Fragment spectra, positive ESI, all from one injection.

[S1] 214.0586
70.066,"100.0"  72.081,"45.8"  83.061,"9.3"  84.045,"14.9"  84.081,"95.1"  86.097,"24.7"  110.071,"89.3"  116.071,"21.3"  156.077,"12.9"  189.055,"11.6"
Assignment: [M+K]+ of C6H13N3O3; best candidate, uncertain: Citrulline, NC(=O)NCCCC(N)C(=O)O. RT 0.3 min.
Peaks:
  70.066: C4H8N+
  72.081: C4H10N+
  83.061: C4H7N2+
  84.045: C4H6NO+
  84.081: C5H10N+
  86.097: C5H12N+
  110.071: C5H8N3+
  116.071: C5H10NO2+ (CH3KN2O lost)
  156.077: C6H10N3O2+ (H3KO lost)
Candidates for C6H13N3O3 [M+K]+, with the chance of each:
  Citrulline, NC(=O)NCCCC(N)C(=O)O 0.54
  not listed 0.46

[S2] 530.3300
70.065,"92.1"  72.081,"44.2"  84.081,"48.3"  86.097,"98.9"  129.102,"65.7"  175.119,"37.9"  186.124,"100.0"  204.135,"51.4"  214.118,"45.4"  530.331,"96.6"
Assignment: Ion C23H44N7O7+, likely [M+H]+ of C23H43N7O7; structure open. RT 0.5 min.
Peaks:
  70.065: C4H8N+
  72.081: C4H10N+
  84.081: C5H10N+
  86.097: C5H12N+
  129.102: C6H13N2O+
  175.119: C6H15N4O2+
  186.124: C8H16N3O2+
  204.135: C8H18N3O3+
  214.118: C9H16N3O3+
  530.331: precursor

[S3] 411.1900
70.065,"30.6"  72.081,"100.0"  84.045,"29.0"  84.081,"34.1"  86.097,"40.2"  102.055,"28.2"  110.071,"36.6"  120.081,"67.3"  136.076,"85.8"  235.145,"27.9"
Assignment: Fragments with one fitting formula: 120.081 C8H10N+, 110.071 C5H8N3+, 102.055 C4H8NO2+, 86.097 C5H12N+, 84.081 C5H10N+, 84.045 C4H6NO+, 72.081 C4H10N+, 70.065 C4H8N+. Ranked ion formulas (unconfirmed): C15H31N4O7S+ (97% of fragment height). RT 0.5 min.

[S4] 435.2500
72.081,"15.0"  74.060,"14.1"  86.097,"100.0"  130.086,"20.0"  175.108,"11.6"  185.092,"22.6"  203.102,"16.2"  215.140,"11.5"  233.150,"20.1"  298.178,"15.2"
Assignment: Fragments with one fitting formula: 130.086 C6H12NO2+, 86.097 C5H12N+, 74.060 C3H8NO+, 72.081 C4H10N+. Ranked ion formulas (unconfirmed): C23H35N2O6+ (90% of fragment height). RT 0.6 min.

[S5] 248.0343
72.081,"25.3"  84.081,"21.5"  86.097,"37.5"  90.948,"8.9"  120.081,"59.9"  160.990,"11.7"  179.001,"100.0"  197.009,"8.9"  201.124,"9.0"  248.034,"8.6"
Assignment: Fragments with one fitting formula: 84.081 C5H10N+. RT 1.0 min.

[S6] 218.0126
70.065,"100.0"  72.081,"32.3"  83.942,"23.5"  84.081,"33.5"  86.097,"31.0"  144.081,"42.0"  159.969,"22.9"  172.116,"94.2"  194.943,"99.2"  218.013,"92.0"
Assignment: Not annotated. RT 1.2 min.

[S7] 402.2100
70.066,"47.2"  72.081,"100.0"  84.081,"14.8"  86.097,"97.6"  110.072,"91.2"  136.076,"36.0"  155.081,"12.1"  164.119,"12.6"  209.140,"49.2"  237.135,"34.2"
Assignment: Fragments with one fitting formula: 136.076 C8H10NO+, 86.097 C5H12N+, 84.081 C5H10N+, 72.081 C4H10N+, 70.066 C4H8N+. RT 1.3 min.

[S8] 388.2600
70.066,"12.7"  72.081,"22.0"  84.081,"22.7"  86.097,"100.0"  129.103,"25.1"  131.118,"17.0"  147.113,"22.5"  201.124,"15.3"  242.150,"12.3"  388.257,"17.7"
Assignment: Ranked ion formulas (unconfirmed): C22H34N3O3+ (88% of fragment height). If right, neutral C22H33N3O3, [M+H]+. Assuming C22H34N3O3+: main product ions: 242.150 C11H20N3O3+, 201.124 C9H17N2O3+, 147.113 C6H15N2O2+, 131.118 C6H15N2O+, 129.103 C6H13N2O+, 86.097 C5H12N+, 84.081 C5H10N+, 72.081 C4H10N+, 70.066 C4H8N+. RT 1.9 min.

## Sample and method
Organism or sample type: Mus musculus
Acquired on: Q Exactive
Sample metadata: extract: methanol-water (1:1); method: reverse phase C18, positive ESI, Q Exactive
Project: ABX 3D Mouse Plates 1-16
Keywords: 3DMouse
Accession: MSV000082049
